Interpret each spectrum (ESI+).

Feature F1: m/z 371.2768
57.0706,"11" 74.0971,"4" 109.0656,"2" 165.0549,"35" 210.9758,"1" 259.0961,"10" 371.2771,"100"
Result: Ion formula C19H40NaO5+; adduct and structure open. This ion alone may not settle the call. Retention 10.2 min.

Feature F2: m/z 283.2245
55.0551,"5" [C4H7+] 57.0705,"14" [C4H9+] 67.0550,"7" [C5H7+] 69.0704,"11" [C5H9+] 71.0862,"8" [C5H11+] 74.0970,"5" 81.0705,"10" [C6H9+] 83.0861,"10" [C6H11+] 85.1018,"6" [C6H13+ (loss of C9H19NaO3)] 93.0706,"6" [C7H9+ (loss of C8H23NaO3)] 95.0861,"11" [C7H11+ (loss of C8H21NaO3)] 97.0651,"6" [C6H9O+ (loss of C9H23NaO2)] 97.1018,"8" [C7H13+ (loss of C8H19NaO3)] 107.0859,"6" [C8H11+ (loss of C7H21NaO3)] 109.1016,"11" [C8H13+ (loss of C7H19NaO3)] 111.0806,"4" [C7H11O+ (loss of C8H21NaO2)] 111.1166,"4" [C8H15+ (loss of C7H17NaO3)] 121.1016,"8" [C9H13+ (loss of C6H19NaO3)] 135.1171,"5" [C10H15+ (loss of C5H17NaO3)] 149.1327,"5" [C11H17+ (loss of C4H15NaO3)] 157.1018,"4" 159.1176,"4" 171.0804,"4" 223.1494,"5" 247.2424,"4" 265.1599,"5" 268.9789,"6" 283.2256,"100" [precursor]
Result: [M+Na]+ of C15H32O3; a weak lead is 2-(2-undecoxyethoxy)ethanol, CCCCCCCCCCCOCCOCCO or something close to it. Class: Organooxygen compounds. This ion alone may not settle the call. (p = 0.65). Retention 10.3 min.

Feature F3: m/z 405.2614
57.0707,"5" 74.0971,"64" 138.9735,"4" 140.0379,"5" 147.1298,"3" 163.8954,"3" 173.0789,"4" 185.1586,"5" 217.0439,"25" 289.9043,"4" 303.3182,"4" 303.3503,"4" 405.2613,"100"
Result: Ion formula C22H38NaO5+; adduct and structure open. This ion alone may not settle the call. Retention 10.3 min.

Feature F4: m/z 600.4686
57.0706,"5" [C4H9+] 74.0970,"14" 87.0446,"6" [C4H7O2+] 89.0602,"100" [C4H9O2+] 133.0860,"47" [C6H13O3+] 177.1120,"11" [C8H17O4+]
Result: [M+NH4]+ of C30H62O10; probably Polidocanol, CCCCCCCCCCCCOCCOCCOCCOCCOCCOCCOCCOCCOCCO or a near isomer. (p = 0.88). Retention 10.3 min.
Possible structures for C30H62O10 [M+NH4]+ (probability): Polidocanol, CCCCCCCCCCCCOCCOCCOCCOCCOCCOCCOCCOCCOCCO: 0.88 | other: 0.12

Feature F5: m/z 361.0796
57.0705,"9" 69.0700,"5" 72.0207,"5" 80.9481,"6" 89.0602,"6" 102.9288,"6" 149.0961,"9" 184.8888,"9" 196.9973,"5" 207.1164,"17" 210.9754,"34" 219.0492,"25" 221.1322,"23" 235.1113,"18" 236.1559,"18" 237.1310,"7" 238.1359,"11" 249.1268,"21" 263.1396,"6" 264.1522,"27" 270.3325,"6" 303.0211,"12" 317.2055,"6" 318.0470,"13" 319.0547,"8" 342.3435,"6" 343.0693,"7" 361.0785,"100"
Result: Precursor loses H2O to 343.0693. Low-mass fragments fit 149.0961 C10H13O+, 89.0602 C4H9O2+, 69.0700 C5H9+. Often a marker: 89.0602 (polyethylene glycol unit); isomers are possible. Retention 10.4 min.

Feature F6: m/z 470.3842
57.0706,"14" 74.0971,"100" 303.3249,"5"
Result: Formula candidates: C27H52NO5+ (score 0.68, explains 56%). The first would be C27H51NO5 as [M+H]+. Assuming C27H52NO5+: peaks explained: 74.0971 C4H12N+, 57.0706 C4H9+. Retention 10.4 min.

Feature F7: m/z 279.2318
55.0548,"24" [C4H7+] 57.0705,"34" [C4H9+] 67.0549,"55" [C5H7+] 69.0704,"34" [C5H9+] 71.0859,"15" [C5H11+] 79.0547,"15" [C6H7+] 81.0705,"99" [C6H9+ (loss of C12H22O2)] 83.0859,"33" [C6H11+ (loss of C12H20O2)] 93.0703,"33" [C7H9+ (loss of C11H22O2)] 95.0495,"57" [C6H7O+ (loss of C12H24O)] 95.0860,"100" [C7H11+ (loss of C11H20O2)] 97.0654,"12" [C6H9O+ (loss of C12H22O)] 97.1016,"12" [C7H13+ (loss of C11H18O2)] 107.0856,"39" [C8H11+ (loss of C10H20O2)] 109.1010,"30" [C8H13+ (loss of C10H18O2)] 121.1013,"34" [C9H13+ (loss of C9H18O2)] 123.1167,"16" [C9H15+ (loss of C9H16O2)] 133.1010,"14" [C10H13+ (loss of C8H18O2)] 135.1166,"28" [C10H15+ (loss of C8H16O2)] 137.0959,"14" [C9H13O+ (loss of C9H18O)] 137.1326,"14" [C10H17+ (loss of C8H14O2)] 149.0232,"82" 149.1326,"18" [C11H17+ (loss of C7H14O2)] 201.0464,"25" 219.0565,"37" 251.1435,"87" 264.1120,"18" 279.2296,"16" [precursor]
Result: Tentatively the lipid FA 18:2;O (C18H32O3, [M+H-H2O]+). (p = 0.53). Retention 10.4 min.

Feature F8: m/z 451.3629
57.0706,"5" [C4H9+] 74.0971,"30" 89.0603,"100" 133.0860,"36" 177.1117,"8" 220.2588,"10" 303.3277,"5"
Result: [M+H]+ of C24H50O7; a weak lead is Hexaethylene glycol monododecyl ether, CCCCCCCCCCCCOCCOCCOCCOCCOCCOCCO or something close to it. Class: Organooxygen compounds. (p = 0.62). Retention 10.4 min.
Possible structures for C24H50O7 [M+H]+ (probability): Hexaethylene glycol monododecyl ether, CCCCCCCCCCCCOCCOCCOCCOCCOCCOCCO: 0.62 | other: 0.38

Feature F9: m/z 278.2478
57.0705,"15" [C4H9+] 67.0549,"76" [C5H7+] 69.0704,"21" [C5H9+] 79.0547,"17" [C6H7+ (loss of C12H25NO)] 81.0705,"100" [C6H9+ (loss of C12H23NO)] 83.0859,"14" [C6H11+ (loss of C12H21NO)] 93.0704,"36" [C7H9+ (loss of C11H23NO)] 95.0860,"98" [C7H11+ (loss of C11H21NO)] 100.0759,"11" [C5H10NO+ (loss of C13H22)] 105.0701,"13" [C8H9+ (loss of C10H23NO)] 107.0860,"31" [C8H11+ (loss of C10H21NO)] 109.1016,"55" [C8H13+ (loss of C10H19NO)] 121.1013,"36" [C9H13+ (loss of C9H19NO)] 123.1171,"24" [C9H15+ (loss of C9H17NO)] 131.0856,"17" [C10H11+ (loss of C8H21NO)] 133.1010,"11" [C10H13+ (loss of C8H19NO)] 135.1171,"33" [C10H15+ (loss of C8H17NO)] 137.1324,"18" [C10H17+ (loss of C8H15NO)] 145.1012,"11" [C11H13+ (loss of C7H19NO)] 149.1325,"23" [C11H17+ (loss of C7H15NO)] 159.1166,"13" 161.1323,"12" [C12H17+ (loss of C6H15NO)] 163.1481,"22" [C12H19+ (loss of C6H13NO)] 173.1324,"18" 216.9171,"21" 243.2108,"36" [C18H27+ (loss of H2O + NH3)] 261.2219,"39" [C18H29O+ (loss of NH3)] 278.2474,"18" [precursor]
Result: Likely the lipid FA 18:3 amide (C18H31NO, [M+H]+). (p = 0.73). Retention 10.4 min.

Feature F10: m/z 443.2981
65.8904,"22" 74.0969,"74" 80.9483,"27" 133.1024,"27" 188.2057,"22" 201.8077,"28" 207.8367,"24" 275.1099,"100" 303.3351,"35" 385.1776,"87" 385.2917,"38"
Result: Ion formula C22H44NaO7+; adduct and structure open. This scan alone may not settle the call. Retention 10.4 min.

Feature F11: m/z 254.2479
55.0550,"27" [C4H7+ (loss of C12H25NO)] 57.0706,"51" [C4H9+ (loss of C12H23NO)] 67.0548,"17" [C5H7+ (loss of C11H25NO)] 69.0705,"77" [C5H9+ (loss of C11H23NO)] 71.0861,"31" [C5H11+ (loss of C11H21NO)] 80.9485,"100" 81.0704,"34" [C6H9+ (loss of C10H23NO)] 83.0861,"90" [C6H11+ (loss of C10H21NO)] 86.0606,"14" [C4H8NO+ (loss of C12H24)] 93.0705,"14" [C7H9+ (loss of C9H23NO)] 95.0859,"36" [C7H11+ (loss of C9H21NO)] 97.0651,"13" [C6H9O+ (loss of C10H23N)] 97.1017,"68" [C7H13+ (loss of C9H19NO)] 100.0761,"24" [C5H10NO+ (loss of C11H22)] 107.0856,"16" [C8H11+ (loss of C8H21NO)] 109.1015,"23" [C8H13+ (loss of C8H19NO)] 111.1173,"23" [C8H15+ (loss of C8H17NO)] 114.0916,"20" [C6H12NO+ (loss of C10H20)] 121.1014,"24" [C9H13+ (loss of C7H19NO)] 123.1170,"12" [C9H15+ (loss of C7H17NO)] 125.0965,"14" [C8H13O+ (loss of C8H19N)] 128.1068,"16" [C7H14NO+ (loss of C9H18)] 135.1168,"28" [C10H15+ (loss of C6H17NO)] 149.1324,"19" 216.9959,"37" 219.2106,"28" [C16H27+ (loss of H2O + NH3)] 237.2209,"30" 254.2472,"80" [precursor]
Result: Ion formula C16H32NO+; adduct and structure open. (p = 1.00). Retention 10.4 min.

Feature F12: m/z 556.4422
57.0705,"28" [C4H9+] 71.0862,"27" [C5H11+] 73.0654,"8" [C4H9O+] 74.0971,"12" 85.1017,"17" [C6H13+] 87.0444,"5" [C4H7O2+] 89.0602,"100" [C4H9O2+] 99.1168,"4" [C7H15+] 117.0913,"4" [C6H13O2+] 133.0861,"38" [C6H13O3+] 177.1124,"9" [C8H17O4+]
Result: [M+NH4]+ of C28H58O9; probably Octaethylene glycol monododecyl ether, CCCCCCCCCCCCOCCOCCOCCOCCOCCOCCOCCOCCO or a near isomer. (p = 0.74). Retention 10.5 min.
Possible structures for C28H58O9 [M+NH4]+ (probability): Octaethylene glycol monododecyl ether, CCCCCCCCCCCCOCCOCCOCCOCCOCCOCCOCCOCCO: 0.74 | other: 0.26

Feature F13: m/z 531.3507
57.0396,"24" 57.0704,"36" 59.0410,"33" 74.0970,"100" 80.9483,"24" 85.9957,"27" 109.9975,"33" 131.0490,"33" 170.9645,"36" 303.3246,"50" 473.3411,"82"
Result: Low-mass fragments fit 74.0970 C4H12N+, 57.0704 C4H9+. Retention 10.5 min.

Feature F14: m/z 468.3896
57.0706,"31" [C4H9+] 71.0862,"32" [C5H11+] 73.0654,"5" [C4H9O+] 74.0971,"6" 85.1018,"19" [C6H13+] 89.0602,"100" 133.0861,"36" 177.1123,"8"
Result: [M+NH4]+ of C24H50O7; a weak lead is Hexaethylene glycol monododecyl ether, CCCCCCCCCCCCOCCOCCOCCOCCOCCOCCO or something close to it. Class: Organooxygen compounds. (p = 0.56). Retention 10.5 min.
Possible structures for C24H50O7 [M+NH4]+ (probability): Hexaethylene glycol monododecyl ether, CCCCCCCCCCCCOCCOCCOCCOCCOCCOCCO: 0.56 | other: 0.44

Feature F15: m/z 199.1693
55.0549,"10" [C4H7+ (loss of C8H16O2)] 69.0705,"100" [C5H9+ (loss of C7H14O2)] 71.0498,"5" [C4H7O+ (loss of C8H16O)] 74.0971,"40" 80.9484,"14" 82.9455,"6" 83.0861,"7" [C6H11+ (loss of C6H12O2)] 100.0761,"12" 111.1172,"54" [C8H15+ (loss of C4H8O2)] 157.1014,"5"
Result: C12H23O2+; most likely C12H22O2 as [M+H]+. No structure assigned. (p = 0.87). Retention 10.5 min.

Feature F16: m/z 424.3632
57.0706,"29" [C4H9+] 71.0862,"28" [C5H11+] 73.0656,"4" [C4H9O+] 74.0973,"16" 85.1017,"16" [C6H13+] 87.0443,"4" [C4H7O2+] 89.0602,"100" 133.0861,"44" 177.1121,"7" 183.0782,"5" 218.8185,"6" 218.8429,"5" 239.1481,"10" 407.3332,"5"
Result: [M+NH4]+ of C22H46O6; a weak lead is Laureth-5, CCCCCCCCCCCCOCCOCCOCCOCCOCCO or something close to it. Class: Organooxygen compounds. (p = 0.68). Retention 10.5 min.
Possible structures for C22H46O6 [M+NH4]+ (probability): Laureth-5, CCCCCCCCCCCCOCCOCCOCCOCCOCCO: 0.68 | CCCCCC(C)CCCCCOCCOCCOCCOCCOCCO: 0.07 | CCCCCCCCC(C)CCOCCOCCOCCOCCOCCO: 0.06 | CCCCCCC(C)CCCCOCCOCCOCCOCCOCCO: 0.03 | other: 0.16

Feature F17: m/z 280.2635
55.0549,"27" [C4H7+] 57.0706,"21" [C4H9+] 67.0549,"50" [C5H7+] 69.0705,"72" [C5H9+] 71.0861,"14" [C5H11+] 81.0704,"96" [C6H9+ (loss of C12H25NO)] 83.0860,"72" [C6H11+ (loss of C12H23NO)] 93.0703,"23" [C7H9+ (loss of C11H25NO)] 95.0859,"100" [C7H11+ (loss of C11H23NO)] 97.0652,"15" [C6H9O+ (loss of C12H25N)] 97.1016,"48" [C7H13+ (loss of C11H21NO)] 100.0761,"20" [C5H10NO+ (loss of C13H24)] 107.0858,"22" [C8H11+ (loss of C10H23NO)] 109.1015,"65" [C8H13+ (loss of C10H21NO)] 114.0916,"19" [C6H12NO+ (loss of C12H22)] 119.0857,"19" [C9H11+ (loss of C9H23NO)] 121.1013,"25" [C9H13+ (loss of C9H21NO)] 123.1169,"31" [C9H15+ (loss of C9H19NO)] 133.1012,"26" [C10H13+ (loss of C8H21NO)] 135.1169,"20" [C10H15+ (loss of C8H19NO)] 137.1325,"15" [C10H17+ (loss of C8H17NO)] 147.1168,"21" [C11H15+ (loss of C7H19NO)] 149.1324,"16" [C11H17+ (loss of C7H17NO)] 161.1324,"18" 163.1481,"14" [C12H19+ (loss of C6H15NO)] 245.2262,"39" [C18H29+ (loss of H2O + NH3)] 263.2368,"39" [C18H31O+ (loss of NH3)] 280.2633,"20" [precursor]
Result: Tentatively the lipid FA 18:2 amide (C18H33NO, [M+H]+). (p = 0.66). Retention 10.5 min.

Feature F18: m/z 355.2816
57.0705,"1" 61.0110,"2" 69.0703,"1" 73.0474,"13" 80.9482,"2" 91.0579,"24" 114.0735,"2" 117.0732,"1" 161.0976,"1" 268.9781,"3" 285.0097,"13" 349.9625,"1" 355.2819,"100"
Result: Likely siloxane background ion. (p = 0.95). Retention 10.6 min.

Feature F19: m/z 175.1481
67.0549,"5" [C5H7+ (loss of C8H12)] 69.0704,"5" [C5H9+ (loss of C8H10)] 78.9194,"2" 79.0546,"8" [C6H7+ (loss of C7H12)] 80.9483,"5" 81.0702,"20" [C6H9+ (loss of C7H10)] 91.0548,"19" [C7H7+ (loss of C6H12)] 92.9037,"9" 93.0703,"19" [C7H9+ (loss of C6H10)] 95.0858,"17" [C7H11+ (loss of C6H8)] 105.0702,"22" [C8H9+ (loss of C5H10)] 107.0861,"6" [C8H11+ (loss of C5H8)] 109.1017,"3" [C8H13+ (loss of C5H6)] 116.9722,"5" 119.0858,"36" [C9H11+ (loss of C4H8)] 121.1015,"4" [C9H13+ (loss of C4H6)] 133.0656,"3" 133.0841,"6" 133.1011,"32" [C10H13+ (loss of C3H6)] 133.9301,"24" 147.0800,"3" 147.1170,"18" [C11H15+ (loss of C2H4)] 151.9402,"43" 155.0083,"2" 157.1012,"3" 169.9512,"6" 170.0358,"4" 175.1480,"100" [precursor]
Result: Ion formula C13H19+; adduct and structure open. (p = 1.00). Retention 10.6 min.

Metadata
Source given for the study: environmental samples
Instrument: Q Exactive HF
Preparation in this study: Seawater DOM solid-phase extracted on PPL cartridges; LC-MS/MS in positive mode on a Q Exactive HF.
Material: seawater dissolved organic matter
Extract: PPL solid-phase extraction
Method: LC-MS/MS positive mode, Q Exactive HF
Setting: incubation experiment E1
Project: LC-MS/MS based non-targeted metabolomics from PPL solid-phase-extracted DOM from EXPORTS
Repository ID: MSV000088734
